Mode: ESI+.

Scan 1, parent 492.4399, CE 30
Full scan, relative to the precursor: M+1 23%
57.0707:11[C4H9+] 69.0706:8[C5H9+] 70.0658:9 71.0862:11[C5H11+] 72.0814:16 81.0704:9[C6H9+] 83.0861:10[C6H11+] 86.0969:11 89.1078:9 97.1016:15[C7H13+] 129.1021:15 155.0100:13 165.0908:35[C10H13O2+] 179.9934:18 207.1013:100[C12H15O3+] 208.1044:25 211.1437:70 212.0949:10 234.0764:13 235.1185:14 251.1500:8 357.2486:11
Annotation?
Best ion formula, uncertain: C31H58NO3+. The call may need more than this one scan. It comes off at 2.8 min.
Structure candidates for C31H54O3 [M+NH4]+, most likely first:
0.36 octadecyl 3-(3-tert-butyl-4-hydroxyphenyl)propanoate, CCCCCCCCCCCCCCCCCCOC(=O)CCc1ccc(O)c(C(C)(C)C)c1
0.64 not listed

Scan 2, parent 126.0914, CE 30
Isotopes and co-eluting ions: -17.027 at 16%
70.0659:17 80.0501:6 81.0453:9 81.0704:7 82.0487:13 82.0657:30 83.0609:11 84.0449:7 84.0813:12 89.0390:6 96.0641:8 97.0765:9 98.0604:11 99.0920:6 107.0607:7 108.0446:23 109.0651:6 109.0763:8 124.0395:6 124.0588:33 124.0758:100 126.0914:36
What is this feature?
Composition C7H12NO+; not identified further. It comes off at 2.8 min.

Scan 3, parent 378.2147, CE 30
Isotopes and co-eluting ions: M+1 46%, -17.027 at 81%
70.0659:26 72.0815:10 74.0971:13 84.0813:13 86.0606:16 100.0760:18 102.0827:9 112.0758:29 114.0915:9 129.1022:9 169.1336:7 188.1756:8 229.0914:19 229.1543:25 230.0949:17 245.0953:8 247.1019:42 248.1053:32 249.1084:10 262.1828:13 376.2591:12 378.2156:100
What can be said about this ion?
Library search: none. No confident formula. Small ions: 169.1336 C9H17N2O+, 129.1022 C6H13N2O+, 114.0915 C6H12NO+, 112.0758 C6H10NO+, 100.0760 C5H10NO+, 86.0606 C4H8NO+, 84.0813 C5H10N+, 74.0971 C4H12N+, 72.0815 C4H10N+. Commonly read as 84.0813 (lysine or pipecolate immonium), though other structures fit. It comes off at 2.8 min.

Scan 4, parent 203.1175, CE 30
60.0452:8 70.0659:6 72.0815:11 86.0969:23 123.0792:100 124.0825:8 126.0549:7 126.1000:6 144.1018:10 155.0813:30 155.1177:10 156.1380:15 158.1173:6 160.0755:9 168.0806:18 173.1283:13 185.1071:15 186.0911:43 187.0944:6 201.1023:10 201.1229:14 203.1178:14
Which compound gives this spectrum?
Best ion formula, uncertain: C12H15N2O+. Another ion of the same compound would help confirm this. The spectrum may be mixed. It comes off at 2.8 min.

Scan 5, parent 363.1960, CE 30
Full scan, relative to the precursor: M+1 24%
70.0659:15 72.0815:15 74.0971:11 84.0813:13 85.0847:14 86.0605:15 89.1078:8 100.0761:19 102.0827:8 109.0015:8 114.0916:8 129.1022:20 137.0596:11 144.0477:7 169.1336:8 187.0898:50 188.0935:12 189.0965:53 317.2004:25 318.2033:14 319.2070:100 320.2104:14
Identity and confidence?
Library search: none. No confident formula. Losses from the precursor: CO2 to 319.2070. Small ions: 169.1336 C9H17N2O+, 129.1022 C6H13N2O+, 114.0916 C6H12NO+, 100.0761 C5H10NO+, 89.1078 C4H13N2+, 86.0605 C4H8NO+, 84.0813 C5H10N+, 74.0971 C4H12N+, 72.0815 C4H10N+, 70.0659 C4H8N+. It comes off at 2.8 min.

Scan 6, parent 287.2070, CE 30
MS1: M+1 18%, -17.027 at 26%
70.0659:29[C4H8N+] 72.0815:15[C4H10N+] 84.0813:33[C5H10N+] 86.0969:27[C5H12N+] 110.0715:38[C5H8N3+ (loss of C8H19NO3)] 119.0719:14 120.0808:21[C8H10N+ (loss of C5H17N3O3)] 123.0791:16[C6H9N3+•] 128.1070:24[C7H14NO+ (loss of C6H13N3O2)] 129.1022:81[C6H13N2O+ (loss of C7H14N2O2)] 130.0651:100[C9H8N+ (loss of C4H19N3O3)] 131.0684:37 142.1225:15[C8H16NO+ (loss of C5H11N3O2)] 174.0871:52[C6H12N3O3+ (loss of C7H15N)] 197.1281:27[C10H17N2O2+ (loss of C3H10N2O)] 212.1178:14 225.1230:81 227.1385:25[C11H19N2O3+ (loss of C2H8N2)] 245.1281:19 268.2630:16 271.1498:14 285.1336:42
Identity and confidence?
Best ion formula, uncertain: C13H27N4O3+. The call may need more than this one scan. It comes off at 2.9 min.

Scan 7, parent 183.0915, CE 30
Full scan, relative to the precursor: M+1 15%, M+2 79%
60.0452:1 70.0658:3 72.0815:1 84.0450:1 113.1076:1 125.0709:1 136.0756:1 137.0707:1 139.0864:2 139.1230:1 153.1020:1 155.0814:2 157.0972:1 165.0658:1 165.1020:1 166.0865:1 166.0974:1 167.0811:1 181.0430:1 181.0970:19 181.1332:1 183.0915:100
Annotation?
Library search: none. No confident formula. It comes off at 2.9 min.

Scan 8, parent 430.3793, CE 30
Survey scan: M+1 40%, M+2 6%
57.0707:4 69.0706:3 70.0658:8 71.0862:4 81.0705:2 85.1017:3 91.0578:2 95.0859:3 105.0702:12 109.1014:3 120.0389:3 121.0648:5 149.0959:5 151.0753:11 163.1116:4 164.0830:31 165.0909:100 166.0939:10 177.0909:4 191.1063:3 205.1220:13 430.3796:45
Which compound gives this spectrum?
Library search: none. No confident formula. Small ions: 121.0648 C8H9O+, 105.0702 C8H9+, 70.0658 C4H8N+. It comes off at 2.9 min.

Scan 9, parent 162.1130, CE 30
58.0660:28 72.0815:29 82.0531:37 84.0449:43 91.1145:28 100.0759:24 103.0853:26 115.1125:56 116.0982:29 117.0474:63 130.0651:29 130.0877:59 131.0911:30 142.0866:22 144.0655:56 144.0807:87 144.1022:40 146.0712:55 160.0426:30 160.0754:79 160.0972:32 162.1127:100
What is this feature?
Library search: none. No confident formula. Losses from the precursor: H2O to 144.1022, CH4O to 130.0877. Small ions: 160.0972 C7H14NO3+, 144.1022 C7H14NO2+, 115.1125 C7H15O+, 100.0759 C5H10NO+, 72.0815 C4H10N+. The spectrum may be mixed. It comes off at 3.0 min.

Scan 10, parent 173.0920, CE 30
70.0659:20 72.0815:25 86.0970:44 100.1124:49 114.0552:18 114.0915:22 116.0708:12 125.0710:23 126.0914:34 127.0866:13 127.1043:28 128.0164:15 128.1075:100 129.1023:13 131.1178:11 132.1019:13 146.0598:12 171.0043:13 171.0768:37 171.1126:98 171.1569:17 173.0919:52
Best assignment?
Ion C7H13N2O3+, likely [M+H]+ of C7H12N2O3; structure open. The spectrum may be mixed. It comes off at 3.0 min.

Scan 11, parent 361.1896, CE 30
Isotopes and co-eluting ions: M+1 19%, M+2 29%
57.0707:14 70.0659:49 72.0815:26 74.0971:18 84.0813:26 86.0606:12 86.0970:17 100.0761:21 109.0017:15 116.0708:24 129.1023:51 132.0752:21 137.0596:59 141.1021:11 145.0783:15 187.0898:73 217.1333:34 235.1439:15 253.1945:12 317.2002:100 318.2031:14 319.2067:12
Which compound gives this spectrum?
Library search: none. Formula candidates: C15H29N4O4S+ (71% of fragment height). Losses from the precursor: CO2 to 317.2002. Small ions: 141.1021 C7H13N2O+, 129.1023 C6H13N2O+, 116.0708 C5H10NO2+, 100.0761 C5H10NO+, 86.0970 C5H12N+, 86.0606 C4H8NO+, 84.0813 C5H10N+, 74.0971 C4H12N+, 72.0815 C4H10N+. Commonly read as 86.0970 (leucine or isoleucine immonium), 84.0813 (lysine or pipecolate immonium), though other structures fit. It comes off at 3.0 min.

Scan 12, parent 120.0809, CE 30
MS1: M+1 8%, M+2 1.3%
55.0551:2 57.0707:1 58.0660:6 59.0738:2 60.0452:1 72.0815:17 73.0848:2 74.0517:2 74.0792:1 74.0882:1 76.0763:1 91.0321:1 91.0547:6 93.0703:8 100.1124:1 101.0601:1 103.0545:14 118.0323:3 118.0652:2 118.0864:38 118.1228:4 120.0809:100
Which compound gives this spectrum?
Composition C8H10N+; not identified further. Possibly formed in the source. It comes off at 3.0 min.

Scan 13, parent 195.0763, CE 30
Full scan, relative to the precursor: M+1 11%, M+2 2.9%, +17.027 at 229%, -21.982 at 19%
70.0659:36[C4H8N+ (loss of C5H3NO3)] 72.0815:16 87.0445:4 89.0602:7 98.0604:8[C5H8NO+ (loss of C4H3NO2)] 118.0323:7 125.0710:100[C6H9N2O+ (loss of C3H2O2)] 126.0744:7 127.0866:4 136.0755:8[C8H10NO+ (loss of CHNO2)] 137.0597:4 153.0657:39[C7H9N2O2+ (loss of C2H2O)] 154.0692:3 155.0814:7 157.1415:4 169.1335:3 175.1520:14 178.0857:3 193.0975:5 193.1340:3 193.1628:23 195.0763:95[C9H11N2O3+ (precursor)]
What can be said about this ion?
Best ion formula, uncertain: C9H11N2O3+. It comes off at 3.0 min.

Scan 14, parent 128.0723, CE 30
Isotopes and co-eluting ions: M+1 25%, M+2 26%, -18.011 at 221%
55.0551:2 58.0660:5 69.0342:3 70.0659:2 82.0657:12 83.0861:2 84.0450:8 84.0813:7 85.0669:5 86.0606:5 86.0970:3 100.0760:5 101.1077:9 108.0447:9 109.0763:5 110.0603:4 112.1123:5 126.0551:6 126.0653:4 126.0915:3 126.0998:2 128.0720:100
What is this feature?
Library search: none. No confident formula. Losses from the precursor: HNCO to 85.0669. Small ions: 126.0551 C6H8NO2+, 110.0603 C6H8NO+, 100.0760 C5H10NO+, 86.0606 C4H8NO+, 84.0813 C5H10N+, 84.0450 C4H6NO+, 82.0657 C5H8N+, 70.0659 C4H8N+. Commonly read as 84.0813 (lysine or pipecolate immonium), 84.0450 (glutamate or glutamine fragment), 70.0659 (proline immonium), though other structures fit. It comes off at 3.0 min.

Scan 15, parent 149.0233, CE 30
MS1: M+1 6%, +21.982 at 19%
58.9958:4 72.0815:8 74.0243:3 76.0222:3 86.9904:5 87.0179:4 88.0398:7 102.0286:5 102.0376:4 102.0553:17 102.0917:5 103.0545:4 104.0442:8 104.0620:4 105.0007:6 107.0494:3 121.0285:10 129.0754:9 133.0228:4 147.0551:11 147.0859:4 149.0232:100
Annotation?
Best ion formula, uncertain: C8H5O3+. It comes off at 3.0 min.

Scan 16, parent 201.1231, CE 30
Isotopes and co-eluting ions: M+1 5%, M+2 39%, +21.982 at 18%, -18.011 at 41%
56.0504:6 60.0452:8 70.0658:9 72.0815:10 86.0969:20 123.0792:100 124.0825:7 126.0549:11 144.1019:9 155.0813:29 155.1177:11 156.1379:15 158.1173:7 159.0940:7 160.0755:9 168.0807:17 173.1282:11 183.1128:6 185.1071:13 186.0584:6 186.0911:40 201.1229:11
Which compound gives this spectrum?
Composition C9H17N2O3+; not identified further. A better scan would help confirm this. It comes off at 3.1 min.

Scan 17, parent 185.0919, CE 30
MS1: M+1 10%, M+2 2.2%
60.0452:11[C2H6NO+ (loss of C6H7NO2)] 70.0658:59[C4H8N+ (loss of C4H5NO3)] 71.0692:3 72.0814:6[C4H10N+ (loss of C4H3NO3)] 84.0813:4[C5H10N+ (loss of C3H3NO3)] 86.0969:4[C5H12N+ (loss of C3HNO3)] 98.0604:2 113.1075:5[C6H13N2+ (loss of C2O3)] 125.0709:4[C6H9N2O+ (loss of C2H4O2)] 126.0549:5[C6H8NO2+ (loss of C2H5NO)] 137.0707:4[C7H9N2O+ (loss of CH4O2)] 139.0864:11[C7H11N2O+ (loss of CH2O2)] 140.1068:3 141.1385:3 149.0707:4[C8H9N2O+ (loss of 2 H2O)] 157.0970:29[C7H13N2O2+ (loss of CO)] 158.1004:3 167.0813:9[C8H11N2O2+ (loss of H2O)] 168.0477:2 183.0914:90 183.1126:4 185.0918:100[C8H13N2O3+ (precursor)]
Identity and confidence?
Ion C8H13N2O3+, likely [M+H]+ of C8H12N2O3; structure open. It comes off at 3.1 min.
Structure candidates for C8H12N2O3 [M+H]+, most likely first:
0.32 O=C1NC(CO)C(=O)N2CCCC12
0.07 O=C1C(CO)NC(=O)N2CCCC12
0.61 not listed

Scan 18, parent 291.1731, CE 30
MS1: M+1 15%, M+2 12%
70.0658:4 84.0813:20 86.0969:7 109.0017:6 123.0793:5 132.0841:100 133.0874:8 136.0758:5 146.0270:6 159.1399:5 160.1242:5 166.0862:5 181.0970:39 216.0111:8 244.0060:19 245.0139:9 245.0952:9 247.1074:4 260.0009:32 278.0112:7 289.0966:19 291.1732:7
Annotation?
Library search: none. No confident formula. Small ions: 86.0969 C5H12N+, 84.0813 C5H10N+. Commonly read as 84.0813 (lysine or pipecolate immonium), though other structures fit. It comes off at 3.1 min.

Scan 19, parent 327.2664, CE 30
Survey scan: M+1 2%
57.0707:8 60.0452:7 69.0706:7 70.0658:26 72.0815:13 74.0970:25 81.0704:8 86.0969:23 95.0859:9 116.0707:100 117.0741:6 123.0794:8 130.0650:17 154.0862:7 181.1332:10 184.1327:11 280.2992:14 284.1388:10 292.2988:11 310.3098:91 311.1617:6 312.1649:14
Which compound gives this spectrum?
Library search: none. No confident formula. Small ions: 116.0707 C5H10NO2+, 95.0859 C7H11+, 86.0969 C5H12N+, 81.0704 C6H9+, 74.0970 C4H12N+, 72.0815 C4H10N+, 70.0658 C4H8N+, 69.0706 C5H9+. Commonly read as 86.0969 (leucine or isoleucine immonium), 70.0658 (proline immonium), though other structures fit. It comes off at 3.2 min.

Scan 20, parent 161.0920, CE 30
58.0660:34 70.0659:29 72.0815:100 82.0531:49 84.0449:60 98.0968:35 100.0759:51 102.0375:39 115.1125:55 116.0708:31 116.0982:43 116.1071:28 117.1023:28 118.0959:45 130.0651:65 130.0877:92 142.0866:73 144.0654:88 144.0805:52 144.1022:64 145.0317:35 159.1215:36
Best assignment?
Composition C6H13N2O3+; not identified further. The spectrum may be mixed. It comes off at 3.3 min.

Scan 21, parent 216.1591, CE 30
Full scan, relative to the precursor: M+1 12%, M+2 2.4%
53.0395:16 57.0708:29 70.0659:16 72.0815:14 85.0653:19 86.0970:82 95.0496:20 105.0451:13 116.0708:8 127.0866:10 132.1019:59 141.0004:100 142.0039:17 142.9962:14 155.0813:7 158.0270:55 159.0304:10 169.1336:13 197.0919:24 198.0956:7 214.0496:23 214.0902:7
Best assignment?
Best ion formula, uncertain: C11H22NO3+. The call may need more than this one scan. It comes off at 3.3 min.

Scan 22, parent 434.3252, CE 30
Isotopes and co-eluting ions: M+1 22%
70.0658:33[C4H8N+] 72.0814:13[C4H10N+] 74.0971:100[C4H12N+] 86.0969:67[C5H12N+] 89.0602:10 95.0859:13[C7H11+] 105.0702:47[C8H9+] 106.0736:22 116.0708:27[C5H10NO2+] 118.0865:22[C5H12NO2+] 120.0388:12 121.0649:26[C8H9O+] 132.1019:75[C6H14NO2+] 141.1109:11 145.0604:10 149.0231:13[C8H5O3+] 151.0751:21[C9H11O2+] 161.1325:10[C12H17+] 171.1570:11 414.3495:13 415.3512:10 432.3875:10
What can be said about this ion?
Best ion formula, uncertain: C26H44NO4+. It comes off at 3.3 min.

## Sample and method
Source: Mus musculus gut microbiota
MS platform: Thermo Q Exactive Orbitrap
This injection: treatment: 13C-inulin; time: 24 h; dose: 4 g/L; material: culture medium of fecal microbiota; method: HILIC positive mode; matrix: Media
Study: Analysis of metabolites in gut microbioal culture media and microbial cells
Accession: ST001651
